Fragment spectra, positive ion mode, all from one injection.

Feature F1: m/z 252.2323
strong (>30%): 252.233 [C16H30NO+ (precursor)]
medium (5-30%): 81.070 [C6H9+] 234.058 95.086 [C7H11+] 216.048 234.149 107.086 [C8H11+] 93.070 [C7H9+] 174.037 119.086 [C9H11+] 121.101 [C9H13+] 182.191 [C12H24N+] 147.117 147.081
Likely formula C16H29NO ([M+H]+, ion C16H30NO+). This scan alone may not settle the call. Estimated probability 0.72. Retention 3.0 min.

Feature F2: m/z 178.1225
strong (>30%): 96.044 [C5H6NO+] 178.123 [C11H16NO+ (precursor)]
medium (5-30%): 83.086 [C6H11+] 119.049 [C8H7O+]
weak (<5%): 91.054
Likely formula C11H15NO ([M+H]+, ion C11H16NO+). Estimated probability 0.75. Retention 3.1 min.

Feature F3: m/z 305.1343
strong (>30%): 305.132 [C16H21N2O2S+ (precursor)] 223.054 [C10H11N2O2S+]
medium (5-30%): 151.033 [C7H7N2S+] 105.034 [C7H5O+] 211.076 [C14H11O2+] 157.065 [C11H9O+]
weak (<5%): 227.895 205.042 [C10H9N2OS+] 253.880 287.128 226.895 269.118 208.883 281.871
Likely formula C16H20N2O2S ([M+H]+, ion C16H21N2O2S+). Estimated probability 0.72. Retention 3.1 min.

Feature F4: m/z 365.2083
strong (>30%): 123.044 [C7H7O2+]
medium (5-30%): 95.049 [C6H7O+] 155.118 [C8H15N2O+] 153.139 [C9H17N2+] 171.149 [C9H19N2O+] 170.142 187.144 [C9H19N2O2+] 114.091 [C6H12NO+]
weak (<5%): 96.081 98.097 109.028 105.034 154.123 112.100
Likely formula C19H28N2O5 ([M+H]+, ion C19H29N2O5+). Estimated probability 0.74. Retention 3.1 min.

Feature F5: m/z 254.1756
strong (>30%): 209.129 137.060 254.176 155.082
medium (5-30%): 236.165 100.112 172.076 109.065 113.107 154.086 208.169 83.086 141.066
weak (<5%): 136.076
Tentative composition C14H24NO3+. Retention 3.1 min.

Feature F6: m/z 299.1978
strong (>30%): 154.123 [C9H16NO+] 124.125 171.126
medium (5-30%): 184.133 [C10H18NO2+] 96.081 [C6H10N+] 109.101 [C8H13+] 123.117 [C9H15+] 243.134 [C11H19N2O4+] 81.070 [C6H9+] 86.060 [C4H8NO+] 114.092 [C6H12NO+] 112.112 [C7H14N+] 201.124 [C9H17N2O3+] 281.157
Tentative composition C15H27N2O4+. Estimated probability 0.51. Retention 3.1 min.

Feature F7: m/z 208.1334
strong (>30%): 208.133 [C12H18NO2+ (precursor)] 126.055 [C6H8NO2+]
medium (5-30%): 190.032 83.086 [C6H11+] 142.050
weak (<5%): 190.123 [C12H16NO+] 84.960 162.037 148.021 149.060 143.997
Tentative composition C12H18NO2+. Estimated probability 0.68. Retention 3.1 min.

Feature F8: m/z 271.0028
strong (>30%): 119.994 [C3H6NS2+]
medium (5-30%): 271.003 [C10H11N2OS3+ (precursor)] 88.022 [C3H6NS+] 225.945
weak (<5%): 165.978 [C7H4NS2+] 165.048 [C8H9N2S+] 123.081 76.022 254.147 113.059 236.137 253.125 97.065 121.101
Likely formula C10H10N2OS3 ([M+H]+, ion C10H11N2OS3+). Estimated probability 0.85. Retention 3.1 min.

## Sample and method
Source: Marinobacter
MS platform: Q Exactive
Preparation in this study: C18 reversed-phase UHPLC on a Thermo Q Exactive, positive polarity data-dependent MS/MS.
Sample: treatment: iron 3 mM
Title: Bacterial inhibitory zone exp 20190118
